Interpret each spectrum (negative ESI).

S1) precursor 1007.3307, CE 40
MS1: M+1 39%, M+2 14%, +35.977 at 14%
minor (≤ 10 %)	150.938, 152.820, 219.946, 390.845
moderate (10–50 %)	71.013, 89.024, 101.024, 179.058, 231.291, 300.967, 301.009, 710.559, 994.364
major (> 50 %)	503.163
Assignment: The ion at 503.163 would be the monomer if this is a proton-bound dimer. tR 1.4 min.

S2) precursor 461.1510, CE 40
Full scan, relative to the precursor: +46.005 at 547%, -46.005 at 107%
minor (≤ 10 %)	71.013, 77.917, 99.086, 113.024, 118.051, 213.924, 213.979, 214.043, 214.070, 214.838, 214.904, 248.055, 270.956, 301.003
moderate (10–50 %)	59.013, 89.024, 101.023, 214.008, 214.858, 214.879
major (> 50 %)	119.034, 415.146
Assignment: Best ion formula, uncertain: C16H29O15-. tR 1.4 min.
Assigned peaks: 59.013 C2H3O2-; 71.013 C3H3O2-; 89.024 C3H5O3-; 101.023 C4H5O3-; 113.024 C5H5O3-; 119.034 C4H7O4-; 301.003 C7H9O13- (loss of C9H20O2)

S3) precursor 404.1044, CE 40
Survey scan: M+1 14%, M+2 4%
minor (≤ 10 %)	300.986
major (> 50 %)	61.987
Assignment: Best ion formula, uncertain: C12H22NO14-. tR 1.4 min.

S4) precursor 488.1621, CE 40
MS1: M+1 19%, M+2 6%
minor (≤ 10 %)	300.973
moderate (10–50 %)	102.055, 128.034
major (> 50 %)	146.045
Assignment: No confident match or formula. tR 1.4 min.

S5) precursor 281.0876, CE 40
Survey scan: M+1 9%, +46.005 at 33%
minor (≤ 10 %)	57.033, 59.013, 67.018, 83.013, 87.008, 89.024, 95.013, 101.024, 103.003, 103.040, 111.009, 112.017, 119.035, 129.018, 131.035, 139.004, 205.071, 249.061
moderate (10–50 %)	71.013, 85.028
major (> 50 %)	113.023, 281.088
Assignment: Not annotated. tR 1.4 min.

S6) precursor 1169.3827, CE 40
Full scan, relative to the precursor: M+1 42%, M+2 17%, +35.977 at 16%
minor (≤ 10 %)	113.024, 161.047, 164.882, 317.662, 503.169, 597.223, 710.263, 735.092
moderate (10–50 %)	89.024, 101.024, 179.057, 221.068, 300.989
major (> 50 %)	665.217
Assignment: No annotation. tR 1.4 min.

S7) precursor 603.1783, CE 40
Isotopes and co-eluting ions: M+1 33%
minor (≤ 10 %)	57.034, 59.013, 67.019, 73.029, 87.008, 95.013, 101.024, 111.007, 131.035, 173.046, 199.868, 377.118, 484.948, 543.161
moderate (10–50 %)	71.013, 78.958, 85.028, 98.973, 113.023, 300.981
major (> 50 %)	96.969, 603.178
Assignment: No confident match or formula. tR 1.4 min.

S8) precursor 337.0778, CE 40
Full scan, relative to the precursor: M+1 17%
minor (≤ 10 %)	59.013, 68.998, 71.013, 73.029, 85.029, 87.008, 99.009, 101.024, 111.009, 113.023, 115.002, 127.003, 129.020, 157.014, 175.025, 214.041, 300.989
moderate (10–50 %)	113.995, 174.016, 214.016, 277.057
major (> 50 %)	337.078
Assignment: Precursor loses C6H12O6 to 157.014. tR 1.4 min.

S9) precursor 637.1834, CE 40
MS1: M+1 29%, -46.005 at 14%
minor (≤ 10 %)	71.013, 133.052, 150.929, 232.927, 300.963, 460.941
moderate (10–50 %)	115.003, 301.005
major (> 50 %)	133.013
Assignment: Best ion formula, uncertain: C22H37O21-. This ion alone may not settle the call. tR 1.4 min.
Assigned peaks: 71.013 C3H3O2-; 115.003 C4H3O4-; 133.013 C4H5O5-

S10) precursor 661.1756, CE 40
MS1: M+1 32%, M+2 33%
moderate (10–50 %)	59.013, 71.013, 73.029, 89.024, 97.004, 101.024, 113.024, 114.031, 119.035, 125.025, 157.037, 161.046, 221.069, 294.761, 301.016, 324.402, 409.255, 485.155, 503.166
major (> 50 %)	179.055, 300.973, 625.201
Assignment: Best ion formula, uncertain: C25H38ClO18-. tR 1.4 min.
Assigned peaks: 59.013 C2H3O2-; 71.013 C3H3O2-; 73.029 C3H5O2-; 89.024 C3H5O3-; 101.024 C4H5O3-; 113.024 C5H5O3-; 119.035 C4H7O4-; 125.025 C6H5O3-; 179.055 C6H11O6-; 300.973 C11H6ClO8-; 485.155 C23H30ClO9- (loss of C2H8O9); 503.166 C23H32ClO10- (loss of C2H6O8)

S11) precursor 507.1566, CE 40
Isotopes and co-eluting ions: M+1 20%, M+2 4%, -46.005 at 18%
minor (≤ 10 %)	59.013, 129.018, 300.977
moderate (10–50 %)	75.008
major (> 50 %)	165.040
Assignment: Best ion formula, uncertain: C17H31O17-. This ion alone may not settle the call. tR 1.4 min.
Assigned peaks: 75.008 C2H3O3-; 129.018 C5H5O4-; 165.040 C5H9O6-

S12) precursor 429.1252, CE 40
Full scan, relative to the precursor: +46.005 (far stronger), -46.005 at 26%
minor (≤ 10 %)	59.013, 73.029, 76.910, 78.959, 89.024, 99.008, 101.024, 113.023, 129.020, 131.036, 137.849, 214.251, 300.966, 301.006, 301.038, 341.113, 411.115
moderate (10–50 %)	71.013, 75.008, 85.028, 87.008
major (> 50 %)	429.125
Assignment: Not annotated. tR 1.4 min.

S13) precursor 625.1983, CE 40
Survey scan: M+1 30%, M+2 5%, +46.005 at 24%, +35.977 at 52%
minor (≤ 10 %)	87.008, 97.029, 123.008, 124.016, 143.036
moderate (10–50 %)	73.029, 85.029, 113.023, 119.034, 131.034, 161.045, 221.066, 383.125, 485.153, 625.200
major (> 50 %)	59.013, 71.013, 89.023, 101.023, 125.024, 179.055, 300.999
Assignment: [M-H]- of C25H38O18; a weak lead is COc1ccc(OC2OC(COC3OC(COC4OC(CO)C(O)C(O)C4O)C(O)C(O)C3O)C(O)C(O)C2O)cc1O or something close to it. tR 1.4 min.
Assigned peaks: 59.013 C2H3O2-; 71.013 C3H3O2-; 73.029 C3H5O2-; 85.029 C4H5O2-; 87.008 C3H3O3-; 89.023 C3H5O3-; 97.029 C5H5O2-; 101.023 C4H5O3-; 113.023 C5H5O3-; 119.034 C4H7O4-; 125.024 C6H5O3-; 131.034 C5H7O4-; 161.045 C6H9O5-; 179.055 C6H11O6-; 625.200 C25H37O18- precursor

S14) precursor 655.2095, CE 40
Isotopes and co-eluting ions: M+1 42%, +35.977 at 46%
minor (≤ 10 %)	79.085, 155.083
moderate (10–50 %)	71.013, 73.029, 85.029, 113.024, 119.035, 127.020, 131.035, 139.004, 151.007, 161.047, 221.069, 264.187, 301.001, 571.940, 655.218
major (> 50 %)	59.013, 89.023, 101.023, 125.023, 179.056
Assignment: Best ion formula, uncertain: C26H39O19-. tR 1.4 min.
Assigned peaks: 59.013 C2H3O2-; 71.013 C3H3O2-; 73.029 C3H5O2-; 85.029 C4H5O2-; 89.023 C3H5O3-; 101.023 C4H5O3-; 113.024 C5H5O3-; 119.035 C4H7O4-; 125.023 C6H5O3-; 179.056 C6H11O6-; 264.187 C20H24-•

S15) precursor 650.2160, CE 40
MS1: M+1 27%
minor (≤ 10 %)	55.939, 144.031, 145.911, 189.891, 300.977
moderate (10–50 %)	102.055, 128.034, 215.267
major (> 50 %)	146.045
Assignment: Unassigned. tR 1.4 min.

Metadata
Organism: Triticum aestivum
Instrument: Thermo Q Exactive HF-X Orbitrap
Extract: 80% methanol
Strain: Zhengmai 7698
Material: grain
Method: negative polarity, C18
This injection: cultivar: ZM7698; chromatography: Reversed phase; Thermo Hypersil GOLD C18 (100 x 2.1mm, 1.9um)
Study: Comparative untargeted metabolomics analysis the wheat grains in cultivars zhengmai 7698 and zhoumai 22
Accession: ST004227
